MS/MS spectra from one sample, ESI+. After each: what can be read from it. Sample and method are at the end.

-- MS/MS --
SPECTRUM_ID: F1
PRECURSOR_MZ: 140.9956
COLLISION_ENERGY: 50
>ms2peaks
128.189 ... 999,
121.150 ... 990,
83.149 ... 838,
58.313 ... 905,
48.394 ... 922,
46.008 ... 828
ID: Likely inorganic or metal-containing ion. A better scan would help confirm this. Confidence 0.77. Retention 14.0 min.

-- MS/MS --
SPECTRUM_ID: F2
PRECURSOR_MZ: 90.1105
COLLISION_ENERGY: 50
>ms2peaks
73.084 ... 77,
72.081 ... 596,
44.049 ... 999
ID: Ion C4H13N2+, likely [M+H]+ of C4H12N2; structure open. Class: Organonitrogen compounds. The selected precursor is its M+1 isotope peak. Confidence 0.81. The spectrum may be mixed. Retention 14.6 min.

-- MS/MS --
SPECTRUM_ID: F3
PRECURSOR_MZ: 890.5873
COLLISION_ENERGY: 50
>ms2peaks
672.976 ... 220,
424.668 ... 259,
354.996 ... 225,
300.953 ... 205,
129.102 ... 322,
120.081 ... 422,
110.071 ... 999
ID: No formula scored well. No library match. The spectrum may be mixed. Retention 14.6 min.

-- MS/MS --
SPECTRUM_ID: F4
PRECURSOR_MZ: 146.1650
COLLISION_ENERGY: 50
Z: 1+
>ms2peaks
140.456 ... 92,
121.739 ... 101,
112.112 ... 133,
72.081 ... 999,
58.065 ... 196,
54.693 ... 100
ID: [M+H]+ of C7H19N3; probably spermidine, NCCCCNCCCN or a near isomer. Class: Organonitrogen compounds. Confidence 0.84. Retention 14.7 min.
Possible structures for C7H19N3 [M+H]+ (probability): spermidine, NCCCCNCCCN 45%; not listed 55%
Peak formulas, by exact mass: m/z 58.065 C3H8N+ loss of C4H12N2; m/z 72.081 C4H10N+ loss of C3H10N2

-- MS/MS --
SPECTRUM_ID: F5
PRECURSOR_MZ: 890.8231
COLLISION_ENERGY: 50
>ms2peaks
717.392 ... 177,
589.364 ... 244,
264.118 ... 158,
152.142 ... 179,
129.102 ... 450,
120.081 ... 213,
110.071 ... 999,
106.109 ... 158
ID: No formula scored well. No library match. The spectrum may be mixed. Retention 14.8 min.

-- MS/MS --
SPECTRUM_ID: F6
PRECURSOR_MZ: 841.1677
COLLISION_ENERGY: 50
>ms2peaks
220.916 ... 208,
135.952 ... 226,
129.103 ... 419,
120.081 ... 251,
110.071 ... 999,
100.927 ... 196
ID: No formula scored well. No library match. The spectrum may be mixed. Retention 14.8 min.

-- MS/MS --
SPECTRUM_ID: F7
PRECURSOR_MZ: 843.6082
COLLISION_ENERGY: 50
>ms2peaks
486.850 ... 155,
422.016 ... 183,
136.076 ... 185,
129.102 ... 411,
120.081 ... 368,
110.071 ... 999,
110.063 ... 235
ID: No formula scored well. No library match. The spectrum may be mixed. Retention 15.2 min.

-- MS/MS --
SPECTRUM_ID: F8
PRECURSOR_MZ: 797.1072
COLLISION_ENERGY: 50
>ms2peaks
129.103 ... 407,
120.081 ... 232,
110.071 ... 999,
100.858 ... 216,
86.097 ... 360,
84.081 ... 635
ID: No formula scored well. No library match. The spectrum may be mixed. Retention 15.2 min.

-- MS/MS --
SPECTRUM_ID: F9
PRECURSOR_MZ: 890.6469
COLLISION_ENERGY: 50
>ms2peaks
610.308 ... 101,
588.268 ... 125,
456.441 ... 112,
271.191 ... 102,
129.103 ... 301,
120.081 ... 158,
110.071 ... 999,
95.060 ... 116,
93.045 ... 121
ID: No formula scored well. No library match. The spectrum may be mixed. Retention 15.3 min.

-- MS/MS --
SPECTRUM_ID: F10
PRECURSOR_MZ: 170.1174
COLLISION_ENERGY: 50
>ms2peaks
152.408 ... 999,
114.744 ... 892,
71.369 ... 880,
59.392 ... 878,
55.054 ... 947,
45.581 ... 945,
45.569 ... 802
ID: The ion is C9H16NO2+. A better scan would help confirm this. Much of the strong signal is not assigned to this ion. Retention 15.6 min.

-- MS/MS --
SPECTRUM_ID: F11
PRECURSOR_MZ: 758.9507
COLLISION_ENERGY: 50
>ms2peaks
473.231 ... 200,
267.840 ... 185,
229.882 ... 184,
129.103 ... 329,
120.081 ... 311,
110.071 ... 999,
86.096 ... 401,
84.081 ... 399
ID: No formula scored well. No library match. Retention 15.8 min.

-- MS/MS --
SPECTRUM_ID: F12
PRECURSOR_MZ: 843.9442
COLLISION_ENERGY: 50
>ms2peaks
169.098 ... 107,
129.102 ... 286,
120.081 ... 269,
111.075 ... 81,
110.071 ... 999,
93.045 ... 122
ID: No formula scored well. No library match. The spectrum may be mixed. Retention 16.2 min.

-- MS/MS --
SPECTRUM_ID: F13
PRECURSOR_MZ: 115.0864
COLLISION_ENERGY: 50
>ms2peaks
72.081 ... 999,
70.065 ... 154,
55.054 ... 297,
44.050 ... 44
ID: Ion C5H11N2O+, likely [M+H]+ of C5H10N2O; structure open. Confidence 0.90. The spectrum may be mixed. Retention 16.3 min.
Peak formulas, by exact mass: m/z 44.050 C2H6N+ loss of C3H5NO; m/z 55.054 C4H7+ loss of CH4N2O; m/z 70.065 C4H8N+ loss of CH3NO; m/z 72.081 C4H10N+ loss of HNCO

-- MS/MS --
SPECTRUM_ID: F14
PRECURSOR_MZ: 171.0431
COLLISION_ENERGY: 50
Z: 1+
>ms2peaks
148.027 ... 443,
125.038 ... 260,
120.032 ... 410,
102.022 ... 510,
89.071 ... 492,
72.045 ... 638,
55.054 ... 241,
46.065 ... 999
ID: No formula scored well. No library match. The spectrum may be mixed. Retention 16.7 min.

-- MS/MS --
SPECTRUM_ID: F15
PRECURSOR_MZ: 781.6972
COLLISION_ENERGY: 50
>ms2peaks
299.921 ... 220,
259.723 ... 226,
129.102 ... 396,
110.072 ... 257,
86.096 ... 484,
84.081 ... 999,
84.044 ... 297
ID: No formula scored well. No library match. Retention 16.7 min.

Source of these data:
Acquired on: Thermo Orbitrap Exploris 240
Run type: pooled QC
This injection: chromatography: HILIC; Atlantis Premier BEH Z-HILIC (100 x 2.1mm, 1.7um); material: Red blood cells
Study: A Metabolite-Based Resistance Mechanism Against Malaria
